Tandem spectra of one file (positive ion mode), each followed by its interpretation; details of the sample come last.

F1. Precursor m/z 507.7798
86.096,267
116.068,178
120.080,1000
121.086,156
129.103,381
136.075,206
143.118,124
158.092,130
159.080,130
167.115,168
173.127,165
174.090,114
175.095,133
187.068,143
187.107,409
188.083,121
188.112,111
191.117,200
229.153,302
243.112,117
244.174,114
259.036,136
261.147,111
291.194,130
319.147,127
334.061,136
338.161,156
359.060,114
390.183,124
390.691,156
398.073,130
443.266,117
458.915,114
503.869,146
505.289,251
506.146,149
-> Low-mass fragments fit 143.118 C7H15N2O+, 120.080 C8H10N+, 86.096 C5H12N+. No confident formula. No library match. It comes off at 3.1 min.

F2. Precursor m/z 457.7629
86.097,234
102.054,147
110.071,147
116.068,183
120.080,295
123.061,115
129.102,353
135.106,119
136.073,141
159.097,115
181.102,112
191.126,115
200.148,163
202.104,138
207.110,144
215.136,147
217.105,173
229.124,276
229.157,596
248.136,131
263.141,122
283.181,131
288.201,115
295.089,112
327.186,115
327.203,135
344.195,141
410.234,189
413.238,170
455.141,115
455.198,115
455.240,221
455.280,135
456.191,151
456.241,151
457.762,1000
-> Low-mass fragments fit 120.080 C8H10N+, 102.054 C4H8NO2+, 86.097 C5H12N+. No confident formula. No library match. It comes off at 3.0 min.

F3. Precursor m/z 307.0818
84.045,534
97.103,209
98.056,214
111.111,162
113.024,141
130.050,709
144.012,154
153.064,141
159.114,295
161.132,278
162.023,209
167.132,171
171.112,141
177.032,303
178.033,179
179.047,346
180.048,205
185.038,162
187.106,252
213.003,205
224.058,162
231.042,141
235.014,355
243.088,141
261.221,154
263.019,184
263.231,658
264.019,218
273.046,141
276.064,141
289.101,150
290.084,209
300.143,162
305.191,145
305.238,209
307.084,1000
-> Low-mass fragments fit 130.050 C5H8NO3+, 113.024 C5H5O3+, 84.045 C4H6NO+. No confident formula. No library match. It comes off at 0.7 min.

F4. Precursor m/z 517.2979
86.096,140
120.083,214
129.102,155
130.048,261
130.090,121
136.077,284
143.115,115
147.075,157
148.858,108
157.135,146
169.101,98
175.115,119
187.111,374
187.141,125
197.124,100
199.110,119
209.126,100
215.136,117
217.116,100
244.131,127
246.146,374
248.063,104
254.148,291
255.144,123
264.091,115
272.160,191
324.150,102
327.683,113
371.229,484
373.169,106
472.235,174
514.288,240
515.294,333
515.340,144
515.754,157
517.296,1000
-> Low-mass fragments fit 169.101 C13H13+, 147.075 C5H11N2O3+, 86.096 C5H12N+. No confident formula. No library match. It comes off at 2.1 min.

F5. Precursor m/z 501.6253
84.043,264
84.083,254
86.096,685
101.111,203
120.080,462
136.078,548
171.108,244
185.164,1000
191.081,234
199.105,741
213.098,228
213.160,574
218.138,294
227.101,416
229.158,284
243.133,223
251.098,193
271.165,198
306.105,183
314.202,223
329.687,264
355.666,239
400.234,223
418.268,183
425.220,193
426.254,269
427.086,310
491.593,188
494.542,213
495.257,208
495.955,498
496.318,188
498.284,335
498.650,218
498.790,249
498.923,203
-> Low-mass fragments fit 120.080 C8H10N+, 86.096 C5H12N+. No confident formula. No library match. It comes off at 3.2 min.

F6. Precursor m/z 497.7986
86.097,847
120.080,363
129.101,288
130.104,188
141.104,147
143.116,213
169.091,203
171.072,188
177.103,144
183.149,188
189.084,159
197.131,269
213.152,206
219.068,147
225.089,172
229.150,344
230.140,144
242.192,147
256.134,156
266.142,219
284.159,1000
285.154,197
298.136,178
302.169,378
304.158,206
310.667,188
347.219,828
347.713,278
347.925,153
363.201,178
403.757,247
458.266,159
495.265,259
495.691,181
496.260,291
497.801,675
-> Low-mass fragments fit 120.080 C8H10N+, 86.097 C5H12N+. No confident formula. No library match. It comes off at 2.5 min.

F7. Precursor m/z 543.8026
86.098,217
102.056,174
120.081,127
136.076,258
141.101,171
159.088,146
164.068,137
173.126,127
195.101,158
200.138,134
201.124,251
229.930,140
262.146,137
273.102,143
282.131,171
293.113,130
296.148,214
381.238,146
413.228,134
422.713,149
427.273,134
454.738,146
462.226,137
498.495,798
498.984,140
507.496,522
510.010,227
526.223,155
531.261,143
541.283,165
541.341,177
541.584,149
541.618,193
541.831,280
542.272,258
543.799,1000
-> Low-mass fragments fit 136.076 C8H10NO+, 120.081 C8H10N+. No confident formula. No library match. It comes off at 3.0 min.

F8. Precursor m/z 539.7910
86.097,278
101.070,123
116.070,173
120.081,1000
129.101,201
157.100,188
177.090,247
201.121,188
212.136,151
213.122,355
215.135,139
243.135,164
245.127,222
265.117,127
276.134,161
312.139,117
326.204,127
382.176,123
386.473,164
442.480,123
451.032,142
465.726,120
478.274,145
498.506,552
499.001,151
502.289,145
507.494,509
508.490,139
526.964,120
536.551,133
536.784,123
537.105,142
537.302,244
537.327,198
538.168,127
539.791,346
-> Low-mass fragments fit 120.081 C8H10N+, 116.070 C5H10NO2+, 101.070 C4H9N2O+, 86.097 C5H12N+. No confident formula. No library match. It comes off at 3.2 min.

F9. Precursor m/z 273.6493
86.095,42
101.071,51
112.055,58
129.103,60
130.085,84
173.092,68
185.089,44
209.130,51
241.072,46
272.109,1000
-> No confident formula. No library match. It comes off at 1.5 min.

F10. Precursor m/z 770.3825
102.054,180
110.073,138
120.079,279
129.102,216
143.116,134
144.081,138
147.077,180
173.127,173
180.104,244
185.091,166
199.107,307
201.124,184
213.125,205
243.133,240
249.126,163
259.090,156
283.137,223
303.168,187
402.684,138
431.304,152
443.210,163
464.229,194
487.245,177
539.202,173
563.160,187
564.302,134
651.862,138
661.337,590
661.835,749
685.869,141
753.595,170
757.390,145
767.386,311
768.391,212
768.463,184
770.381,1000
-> Low-mass fragments fit 144.081 C10H10N+, 102.054 C4H8NO2+. No confident formula. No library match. It comes off at 3.2 min.

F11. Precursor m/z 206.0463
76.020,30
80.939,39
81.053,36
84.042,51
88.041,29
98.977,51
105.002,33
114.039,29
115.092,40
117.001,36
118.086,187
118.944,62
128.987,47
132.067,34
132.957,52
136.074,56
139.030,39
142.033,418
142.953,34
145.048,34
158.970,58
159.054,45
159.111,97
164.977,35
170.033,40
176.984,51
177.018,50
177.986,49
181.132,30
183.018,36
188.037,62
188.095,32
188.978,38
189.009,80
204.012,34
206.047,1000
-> Precursor loses H2O to 188.037. Low-mass fragments fit 118.086 C5H12NO2+. No confident formula. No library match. It comes off at 0.4 min.

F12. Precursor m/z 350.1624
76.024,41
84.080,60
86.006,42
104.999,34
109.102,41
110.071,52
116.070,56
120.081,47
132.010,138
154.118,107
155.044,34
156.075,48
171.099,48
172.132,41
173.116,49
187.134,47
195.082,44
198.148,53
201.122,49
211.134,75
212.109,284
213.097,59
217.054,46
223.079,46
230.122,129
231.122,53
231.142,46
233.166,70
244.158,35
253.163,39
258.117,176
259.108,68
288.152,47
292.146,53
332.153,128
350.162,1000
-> Precursor loses H2O to 332.153. Low-mass fragments fit 120.081 C8H10N+, 116.070 C5H10NO2+, 109.102 C8H13+, 84.080 C5H10N+. No confident formula. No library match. It comes off at 2.6 min.

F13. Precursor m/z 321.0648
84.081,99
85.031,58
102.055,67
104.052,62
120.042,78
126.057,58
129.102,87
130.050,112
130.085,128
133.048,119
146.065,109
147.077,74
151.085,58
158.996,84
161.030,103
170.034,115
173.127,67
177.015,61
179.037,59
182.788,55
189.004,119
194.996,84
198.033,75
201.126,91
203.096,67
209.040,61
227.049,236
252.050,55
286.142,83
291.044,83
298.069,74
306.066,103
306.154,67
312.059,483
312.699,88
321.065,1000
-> Low-mass fragments fit 130.050 C5H8NO3+, 102.055 C4H8NO2+, 84.081 C5H10N+. No confident formula. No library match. It comes off at 1.6 min.

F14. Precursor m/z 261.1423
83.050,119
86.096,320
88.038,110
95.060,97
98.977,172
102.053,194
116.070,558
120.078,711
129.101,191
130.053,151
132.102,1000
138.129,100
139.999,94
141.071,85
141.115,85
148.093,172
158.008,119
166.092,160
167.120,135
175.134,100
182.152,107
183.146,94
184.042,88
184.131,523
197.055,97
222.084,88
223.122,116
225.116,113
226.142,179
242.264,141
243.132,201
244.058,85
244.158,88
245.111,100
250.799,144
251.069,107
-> Ion C11H21N2O5+, likely [M+H]+ of C11H20N2O5; structure open. This scan alone may not settle the call. Estimated probability 0.76. It comes off at 2.3 min.
Annotated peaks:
  m/z 245.111 C10H17N2O5+ (CH4 lost)
  m/z 243.132 C11H19N2O4+ (H2O lost)
  m/z 184.131 C10H18NO2+ (CH3NO3 lost)
  m/z 132.102 C6H14NO2+ (C5H7NO3 lost)
  m/z 130.053 C8H6N2+•
  m/z 129.101 C6H13N2O+ (C5H8O4 lost)
  m/z 116.070 C5H10NO2+ (C6H11NO3 lost)
  m/z 95.060 C5H7N2+ (C6H14O5 lost)
  m/z 88.038 C3H6NO2+ (C8H15NO3 lost)
  m/z 86.096 C5H12N+ (C6H9NO5 lost)
  m/z 83.050 C5H7O+ (C6H14N2O4 lost)
Possible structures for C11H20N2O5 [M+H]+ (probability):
  gamma-Glutamylleucine, CC(C)CC(NC(=O)CCC(N)C(=O)O)C(=O)O: 23%
  gamma-Glu-Ile, CCC(C)C(NC(=O)CCC(N)C(=O)O)C(=O)O: 12%
  2-[[(4S)-4-amino-4-carboxybutanoyl]amino]hexanoic acid, CCCCC(NC(=O)CCC(N)C(=O)O)C(=O)O: 3%
  something else: 62%

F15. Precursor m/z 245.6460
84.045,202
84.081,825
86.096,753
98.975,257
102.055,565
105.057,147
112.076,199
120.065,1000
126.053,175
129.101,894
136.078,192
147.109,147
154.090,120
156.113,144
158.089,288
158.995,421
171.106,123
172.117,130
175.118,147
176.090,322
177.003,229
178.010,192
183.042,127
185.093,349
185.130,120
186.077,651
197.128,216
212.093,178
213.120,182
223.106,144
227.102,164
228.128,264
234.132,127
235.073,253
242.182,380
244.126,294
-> No confident formula. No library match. It comes off at 1.6 min.

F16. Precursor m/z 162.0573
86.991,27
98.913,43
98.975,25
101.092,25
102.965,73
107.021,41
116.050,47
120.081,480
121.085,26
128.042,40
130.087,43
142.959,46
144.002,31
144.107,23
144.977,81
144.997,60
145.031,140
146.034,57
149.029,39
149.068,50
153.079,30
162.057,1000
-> Precursor loses NH3 to 145.031. Low-mass fragments fit 130.087 C6H12NO2+. No confident formula. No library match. It comes off at 0.8 min.

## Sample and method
Organism: Mus musculus
Mass spectrometer: maXis
Study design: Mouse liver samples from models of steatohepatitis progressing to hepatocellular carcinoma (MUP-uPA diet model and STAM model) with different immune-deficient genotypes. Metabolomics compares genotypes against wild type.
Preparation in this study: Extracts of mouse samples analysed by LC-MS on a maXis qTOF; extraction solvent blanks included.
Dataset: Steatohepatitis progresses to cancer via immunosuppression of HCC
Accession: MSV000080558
